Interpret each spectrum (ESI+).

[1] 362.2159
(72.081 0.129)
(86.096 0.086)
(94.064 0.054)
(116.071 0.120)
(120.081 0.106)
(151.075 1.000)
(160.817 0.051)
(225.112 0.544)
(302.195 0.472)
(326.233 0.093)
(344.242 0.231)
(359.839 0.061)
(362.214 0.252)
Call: Likely formula C17H31NO7 ([M+H]+, ion C17H32NO7+). This scan alone may not settle the call. Eluted at 3.0 min.
Peak formulas, by exact mass: m/z 72.081 C4H10N+ | m/z 86.096 C5H12N+ | m/z 94.064 C6H8N+ | m/z 116.071 C5H10NO2+ | m/z 120.081 C8H10N+ | m/z 151.075 C9H11O2+ | m/z 302.195 C15H28NO5+ (C2H4O2 lost) | m/z 362.214 C17H32NO7+ (precursor)

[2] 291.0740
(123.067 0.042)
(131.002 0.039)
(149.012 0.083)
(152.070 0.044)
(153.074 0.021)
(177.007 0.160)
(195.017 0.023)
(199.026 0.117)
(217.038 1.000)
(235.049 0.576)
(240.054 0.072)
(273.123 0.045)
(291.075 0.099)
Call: Reads as metal adduct ion. Eluted at 3.0 min.

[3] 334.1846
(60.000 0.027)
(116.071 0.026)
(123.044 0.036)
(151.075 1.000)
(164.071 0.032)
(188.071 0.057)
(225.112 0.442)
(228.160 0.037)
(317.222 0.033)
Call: Best ion formula, uncertain: C15H28NO7+. This scan alone may not settle the call. Eluted at 3.0 min.
Peak formulas, by exact mass: m/z 151.075 C9H11O2+ (C6H17NO5 lost) | m/z 225.112 C12H17O4+ (C3H11NO3 lost)

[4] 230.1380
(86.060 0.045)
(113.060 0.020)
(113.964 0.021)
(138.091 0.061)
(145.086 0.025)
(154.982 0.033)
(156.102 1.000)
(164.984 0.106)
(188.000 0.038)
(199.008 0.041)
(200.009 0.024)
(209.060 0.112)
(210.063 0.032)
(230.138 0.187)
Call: Likely formula C11H19NO4 ([M+H]+, ion C11H20NO4+). This scan alone may not settle the call. Eluted at 3.1 min.
Peak formulas, by exact mass: m/z 86.060 C4H8NO+ (C7H12O3 lost) | m/z 138.091 C8H12NO+ (C3H8O3 lost) | m/z 156.102 C8H14NO2+ (C3H6O2 lost) | m/z 230.138 C11H20NO4+ (precursor)

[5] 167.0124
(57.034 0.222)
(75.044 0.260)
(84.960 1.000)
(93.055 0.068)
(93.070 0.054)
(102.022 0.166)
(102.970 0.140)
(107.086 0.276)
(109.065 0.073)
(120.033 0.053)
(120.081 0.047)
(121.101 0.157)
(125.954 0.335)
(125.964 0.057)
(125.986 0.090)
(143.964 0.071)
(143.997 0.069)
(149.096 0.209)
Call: Reads as inorganic or metal-containing ion. This scan alone may not settle the call. Eluted at 3.1 min.

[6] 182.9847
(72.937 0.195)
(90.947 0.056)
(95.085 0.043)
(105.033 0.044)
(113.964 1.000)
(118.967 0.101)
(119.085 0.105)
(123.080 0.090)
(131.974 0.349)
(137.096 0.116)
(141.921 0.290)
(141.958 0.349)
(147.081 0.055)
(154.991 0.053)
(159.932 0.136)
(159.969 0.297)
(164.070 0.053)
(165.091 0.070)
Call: Reads as inorganic or metal-containing ion. Eluted at 3.1 min.

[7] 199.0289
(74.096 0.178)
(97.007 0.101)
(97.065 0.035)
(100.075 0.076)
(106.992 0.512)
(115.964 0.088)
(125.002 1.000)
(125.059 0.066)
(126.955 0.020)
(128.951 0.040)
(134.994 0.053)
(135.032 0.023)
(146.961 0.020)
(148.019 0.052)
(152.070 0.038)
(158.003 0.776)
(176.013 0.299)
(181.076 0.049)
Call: By mass alone: 125.059 C7H9O2+. Eluted at 3.1 min.

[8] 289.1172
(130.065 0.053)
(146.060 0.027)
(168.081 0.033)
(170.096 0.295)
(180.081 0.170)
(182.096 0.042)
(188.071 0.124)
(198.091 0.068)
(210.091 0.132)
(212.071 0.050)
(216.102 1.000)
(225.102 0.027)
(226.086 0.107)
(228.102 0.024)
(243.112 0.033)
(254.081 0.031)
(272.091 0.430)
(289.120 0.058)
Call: Tentatively O=C(O)CCC1NC(C(=O)O)Cc2c1[nH]c1ccccc21 (C15H16N2O4, [M+H]+). Eluted at 3.1 min.
Candidates for C15H16N2O4 [M+H]+, with the chance of each: O=C(O)CCC1NC(C(=O)O)Cc2c1[nH]c1ccccc21, p=59% | O=C(O)CCC1(C(=O)O)NCCc2c1[nH]c1ccccc21, p=4% | none of these, p=37%
Peak formulas, by exact mass: m/z 130.065 C9H8N+ (C6H9NO4 lost) | m/z 170.096 C12H12N+ (C3H5NO4 lost) | m/z 180.081 C13H10N+ (C2H7NO4 lost) | m/z 182.096 C13H12N+ (C2H5NO4 lost) | m/z 188.071 C11H10NO2+ (C4H7NO2 lost) | m/z 198.091 C13H12NO+ (C2H5NO3 lost) | m/z 210.091 C14H12NO+ (CH5NO3 lost) | m/z 212.071 C13H10NO2+ (C2H7NO2 lost) | m/z 216.102 C13H14NO2+ (C2H3NO2 lost) | m/z 226.086 C14H12NO2+ (CH5NO2 lost) | m/z 272.091 C15H14NO4+ (NH3 lost) | m/z 289.120 C15H17N2O4+ (precursor)

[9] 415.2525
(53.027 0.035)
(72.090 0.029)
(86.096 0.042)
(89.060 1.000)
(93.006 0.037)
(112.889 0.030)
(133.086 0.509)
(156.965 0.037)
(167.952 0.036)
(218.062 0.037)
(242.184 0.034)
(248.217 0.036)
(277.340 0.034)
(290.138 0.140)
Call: Likely Nonaethylene glycol, OCCOCCOCCOCCOCCOCCOCCOCCOCCO (C18H38O10, [M+H]+). Eluted at 3.1 min.
Candidates for C18H38O10 [M+H]+, with the chance of each: Nonaethylene glycol, OCCOCCOCCOCCOCCOCCOCCOCCOCCO, p=71% | none of these, p=29%
Peak formulas, by exact mass: m/z 89.060 C4H9O2+ | m/z 133.086 C6H13O3+

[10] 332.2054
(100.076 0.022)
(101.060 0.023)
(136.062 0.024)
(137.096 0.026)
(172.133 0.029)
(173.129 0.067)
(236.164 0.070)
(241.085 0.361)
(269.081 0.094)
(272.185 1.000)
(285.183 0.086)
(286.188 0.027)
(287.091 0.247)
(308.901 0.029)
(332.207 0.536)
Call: Likely formula C16H29NO6 ([M+H]+, ion C16H30NO6+). This scan alone may not settle the call. Eluted at 3.2 min.
Peak formulas, by exact mass: m/z 236.164 C14H22NO2+ (C2H8O4 lost) | m/z 272.185 C14H26NO4+ (C2H4O2 lost) | m/z 332.207 C16H30NO6+ (precursor)

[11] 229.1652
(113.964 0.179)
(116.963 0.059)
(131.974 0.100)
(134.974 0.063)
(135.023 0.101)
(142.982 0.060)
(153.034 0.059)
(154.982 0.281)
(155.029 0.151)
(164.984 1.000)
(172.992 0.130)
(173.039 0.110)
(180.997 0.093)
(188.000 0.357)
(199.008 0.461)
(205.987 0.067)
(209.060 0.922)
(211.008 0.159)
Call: Best ion formula, uncertain: C10H21N4O2+. The call may need more than this one scan. Much of the strong signal is not assigned to this ion. Eluted at 3.2 min.

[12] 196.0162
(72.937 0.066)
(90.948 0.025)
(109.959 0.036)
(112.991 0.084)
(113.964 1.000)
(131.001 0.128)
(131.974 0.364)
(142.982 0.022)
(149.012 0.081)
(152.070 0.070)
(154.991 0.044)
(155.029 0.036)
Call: Reads as iron adduct ion (FeC6H10N3O+). Eluted at 3.2 min.

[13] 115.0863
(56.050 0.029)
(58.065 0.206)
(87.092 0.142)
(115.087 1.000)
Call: Tentatively 1,3-Dimethyl-2-imidazolidinone, CN1CCN(C)C1=O (C5H10N2O, [M+H]+). Eluted at 3.2 min.
Candidates for C5H10N2O [M+H]+, with the chance of each: 1,3-Dimethyl-2-imidazolidinone, CN1CCN(C)C1=O, p=68% | 1-methylpiperazin-2-one, CN1CCNCC1=O, p=7% | none of these, p=25%
Peak formulas, by exact mass: m/z 56.050 C3H6N+ (C2H5NO lost) | m/z 58.065 C3H8N+ (C2H3NO lost) | m/z 87.092 C4H11N2+ (CO lost) | m/z 115.087 C5H11N2O+ (precursor)

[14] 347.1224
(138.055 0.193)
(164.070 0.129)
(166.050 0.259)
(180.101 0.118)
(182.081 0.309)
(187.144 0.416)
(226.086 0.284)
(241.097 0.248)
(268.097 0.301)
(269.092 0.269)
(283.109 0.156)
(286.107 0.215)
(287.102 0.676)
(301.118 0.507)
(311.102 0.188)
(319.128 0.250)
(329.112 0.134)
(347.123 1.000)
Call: Best ion formula, uncertain: C17H19N2O6+. This scan alone may not settle the call. Eluted at 3.2 min.
Peak formulas, by exact mass: m/z 138.055 C7H8NO2+ | m/z 164.070 C9H10NO2+ (C8H9NO4 lost) | m/z 166.050 C8H8NO3+ (C9H11NO3 lost) | m/z 180.101 C10H14NO2+ (C7H5NO4 lost) | m/z 182.081 C9H12NO3+ (C8H7NO3 lost) | m/z 226.086 C14H12NO2+ (C3H7NO4 lost) | m/z 241.097 C14H13N2O2+ (C3H6O4 lost) | m/z 268.097 C16H14NO3+ (CH5NO3 lost) | m/z 269.092 C15H13N2O3+ (C2H6O3 lost) | m/z 286.107 C16H16NO4+ (CH3NO2 lost) | m/z 287.102 C15H15N2O4+ (C2H4O2 lost) | m/z 301.118 C16H17N2O4+ (CH2O2 lost) | m/z 311.102 C17H15N2O4+ (2 H2O lost) | m/z 319.128 C16H19N2O5+ (CO lost) | m/z 329.112 C17H17N2O5+ (H2O lost) | m/z 347.123 C17H19N2O6+ (precursor)

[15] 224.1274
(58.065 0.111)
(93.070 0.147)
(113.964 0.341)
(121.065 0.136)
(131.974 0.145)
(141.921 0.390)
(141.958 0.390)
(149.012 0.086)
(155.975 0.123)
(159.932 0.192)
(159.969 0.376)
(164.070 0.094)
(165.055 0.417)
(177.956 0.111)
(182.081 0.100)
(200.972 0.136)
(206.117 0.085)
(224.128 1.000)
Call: The ion is C12H18NO3+. This scan alone may not settle the call. Much of the strong signal is not assigned to this ion. Eluted at 3.2 min.

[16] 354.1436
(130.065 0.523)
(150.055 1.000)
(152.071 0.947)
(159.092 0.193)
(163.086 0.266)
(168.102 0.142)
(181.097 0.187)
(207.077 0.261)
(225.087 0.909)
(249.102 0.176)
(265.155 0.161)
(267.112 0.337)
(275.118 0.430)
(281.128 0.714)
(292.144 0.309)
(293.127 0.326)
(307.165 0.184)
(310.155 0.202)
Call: Likely formula C19H19N3O4 ([M+H]+, ion C19H20N3O4+). Eluted at 3.2 min.
Candidates for C19H19N3O4 [M+H]+, with the chance of each: Cc1ncc(CO)c(C2NC(C(=O)O)Cc3c2[nH]c2ccccc32)c1O, p=40% | Cc1ncc(CO)c(C=NC(Cc2c[nH]c3ccccc23)C(=O)O)c1O, p=5% | O=C(O)C1=CC(=CC=NC(Cc2c[nH]c3ccccc23)C(=O)O)CCN1, p=4% | none of these, p=51%
Peak formulas, by exact mass: m/z 130.065 C9H8N+ | m/z 150.055 C8H8NO2+ | m/z 152.071 C8H10NO2+ | m/z 159.092 C10H11N2+ (C9H9NO4 lost) | m/z 163.086 C9H11N2O+ (C10H9NO3 lost) | m/z 168.102 C9H14NO2+ (C10H6N2O2 lost) | m/z 181.097 C9H13N2O2+ (C10H7NO2 lost) | m/z 207.077 C10H11N2O3+ (C9H9NO lost) | m/z 225.087 C10H13N2O4+ (C9H7N lost) | m/z 249.102 C16H13N2O+ (C3H7NO3 lost) | m/z 267.112 C16H15N2O2+ (C3H5NO2 lost) | m/z 275.118 C18H15N2O+ (CH5NO3 lost) | m/z 281.128 C17H17N2O2+ (C2H3NO2 lost) | m/z 292.144 C18H18N3O+ (CH2O3 lost) | m/z 293.127 C18H17N2O2+ (CH3NO2 lost) | m/z 310.155 C18H20N3O2+ (CO2 lost)

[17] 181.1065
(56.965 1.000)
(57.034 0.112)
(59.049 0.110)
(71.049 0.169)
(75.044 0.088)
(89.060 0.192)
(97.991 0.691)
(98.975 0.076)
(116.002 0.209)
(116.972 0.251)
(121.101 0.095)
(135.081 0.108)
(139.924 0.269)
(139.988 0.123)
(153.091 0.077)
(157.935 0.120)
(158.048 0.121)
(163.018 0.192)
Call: Likely formula C7H16O5 ([M+H]+, ion C7H17O5+). Much of the strong signal is not assigned to this ion. Eluted at 3.2 min.

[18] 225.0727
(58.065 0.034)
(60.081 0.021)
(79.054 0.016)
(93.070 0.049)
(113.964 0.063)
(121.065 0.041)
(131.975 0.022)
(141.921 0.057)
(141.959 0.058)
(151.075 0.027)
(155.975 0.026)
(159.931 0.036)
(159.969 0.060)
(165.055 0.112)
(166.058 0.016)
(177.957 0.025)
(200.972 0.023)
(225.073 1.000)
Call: The ion is C9H14NaO5+. Another ion of the same compound would help confirm this. Eluted at 3.2 min.

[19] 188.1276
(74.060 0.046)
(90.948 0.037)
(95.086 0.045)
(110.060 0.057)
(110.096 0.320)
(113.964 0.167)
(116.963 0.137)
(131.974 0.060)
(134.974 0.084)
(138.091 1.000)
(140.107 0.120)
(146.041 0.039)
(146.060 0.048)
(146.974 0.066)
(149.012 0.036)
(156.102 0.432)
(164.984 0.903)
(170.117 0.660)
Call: Likely formula C9H17NO3 ([M+H]+, ion C9H18NO3+). Eluted at 3.2 min.
Peak formulas, by exact mass: m/z 74.060 C3H8NO+ (C6H10O2 lost) | m/z 95.086 C7H11+ (C2H7NO3 lost) | m/z 110.060 C6H8NO+ (C3H10O2 lost) | m/z 110.096 C7H12N+ (C2H6O3 lost) | m/z 138.091 C8H12NO+ (CH6O2 lost) | m/z 140.107 C8H14NO+ (CH4O2 lost) | m/z 156.102 C8H14NO2+ (CH4O lost) | m/z 170.117 C9H16NO2+ (H2O lost)

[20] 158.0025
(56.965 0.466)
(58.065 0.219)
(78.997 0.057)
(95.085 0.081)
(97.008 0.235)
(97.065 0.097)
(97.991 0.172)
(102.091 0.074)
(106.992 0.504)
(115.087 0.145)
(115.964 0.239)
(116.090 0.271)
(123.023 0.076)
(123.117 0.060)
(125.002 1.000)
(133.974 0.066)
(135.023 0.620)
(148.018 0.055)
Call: Reads as calcium adduct ion (CaC6H4N3+). Eluted at 3.3 min.

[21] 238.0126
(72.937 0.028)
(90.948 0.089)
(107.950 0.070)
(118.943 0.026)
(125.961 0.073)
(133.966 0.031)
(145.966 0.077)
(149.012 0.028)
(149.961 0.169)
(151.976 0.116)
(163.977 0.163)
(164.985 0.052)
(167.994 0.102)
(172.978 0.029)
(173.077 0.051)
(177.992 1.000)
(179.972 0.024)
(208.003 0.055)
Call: Reads as inorganic or metal-containing ion. Eluted at 3.3 min.

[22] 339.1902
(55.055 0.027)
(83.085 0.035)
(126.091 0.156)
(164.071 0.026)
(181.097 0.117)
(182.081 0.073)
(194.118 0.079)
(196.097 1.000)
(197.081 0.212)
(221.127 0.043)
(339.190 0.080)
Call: Ranked ion formulas (unconfirmed): C17H27N2O5+, score 0.89. The first would be C17H26N2O5 as [M+H]+. Assuming C17H27N2O5+: peaks explained: 221.127 C12H17N2O2+, 197.081 C10H13O4+, 196.097 C10H14NO3+, 194.118 C11H16NO2+, 182.081 C9H12NO3+, 181.097 C9H13N2O2+, 126.091 C7H12NO+. Eluted at 3.3 min.

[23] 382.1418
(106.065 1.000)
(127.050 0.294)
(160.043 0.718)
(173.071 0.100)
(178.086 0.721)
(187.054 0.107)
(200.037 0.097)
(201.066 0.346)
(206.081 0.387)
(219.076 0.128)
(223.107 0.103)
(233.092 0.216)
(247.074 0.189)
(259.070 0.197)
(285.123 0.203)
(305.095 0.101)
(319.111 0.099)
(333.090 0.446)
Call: Likely formula C17H23N3O5S ([M+H]+, ion C17H24N3O5S+). Class: Carboxylic acids and derivatives. Eluted at 3.3 min.
Candidates for C17H23N3O5S [M+H]+, with the chance of each: COC(=O)C(NC(=O)C(N)c1ccccc1)C1NC(C(=O)O)C(C)(C)S1 (in silico), p=14% | none of these, p=86%
Peak formulas, by exact mass: m/z 106.065 C7H8N+ | m/z 127.050 C5H7N2O2+ | m/z 160.043 C6H10NO2S+ | m/z 173.071 C10H9N2O+ | m/z 178.086 C10H12NO2+ | m/z 200.037 C8H10NO3S+ (C9H14N2O2 lost) | m/z 201.066 C11H9N2O2+ (C6H15NO3S lost) | m/z 206.081 C11H12NO3+ (C6H12N2O2S lost) | m/z 219.076 C11H11N2O3+ (C6H13NO2S lost) | m/z 223.107 C11H15N2O3+ (C6H9NO2S lost) | m/z 233.092 C12H13N2O3+ (C5H11NO2S lost) | m/z 247.074 C9H15N2O4S+ (C8H9NO lost) | m/z 285.123 C16H17N2O3+ (CH7NO2S lost) | m/z 305.095 C15H17N2O3S+ (C2H7NO2 lost) | m/z 319.111 C16H19N2O3S+ (CH5NO2 lost) | m/z 333.090 C16H17N2O4S+ (CH7NO lost)

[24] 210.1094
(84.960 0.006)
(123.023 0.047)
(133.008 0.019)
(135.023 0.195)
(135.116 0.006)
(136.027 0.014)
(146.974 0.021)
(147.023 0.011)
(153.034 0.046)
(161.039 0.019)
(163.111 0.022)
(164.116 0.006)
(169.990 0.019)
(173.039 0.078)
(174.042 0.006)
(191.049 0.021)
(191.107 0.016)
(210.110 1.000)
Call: The ion is C9H17NNaO3+. Another ion of the same compound would help confirm this. Eluted at 3.3 min.

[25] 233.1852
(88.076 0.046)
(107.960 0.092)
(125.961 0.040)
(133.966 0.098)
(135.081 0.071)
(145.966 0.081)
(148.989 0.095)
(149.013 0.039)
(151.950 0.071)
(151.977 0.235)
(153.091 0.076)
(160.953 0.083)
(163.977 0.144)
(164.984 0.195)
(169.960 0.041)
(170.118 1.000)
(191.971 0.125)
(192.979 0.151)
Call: Best ion formula, uncertain: C11H25N2O3+. Another ion of the same compound would help confirm this. Eluted at 3.3 min.
Peak formulas, by exact mass: m/z 88.076 C4H10NO+ (C7H15NO2 lost) | m/z 170.118 C9H16NO2+ (C2H9NO lost)

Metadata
Sample origin: Ceratotherium simum
MS platform: Q Exactive
Preparation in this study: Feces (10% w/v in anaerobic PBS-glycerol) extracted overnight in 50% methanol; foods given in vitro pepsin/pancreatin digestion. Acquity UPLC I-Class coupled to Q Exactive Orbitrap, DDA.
Extract: 50% methanol
Material: feces
Method: LC-MS/MS, Q Exactive, DDA
Dataset: LC-MS/MS metabolomes of fecal samples from zoo mammals
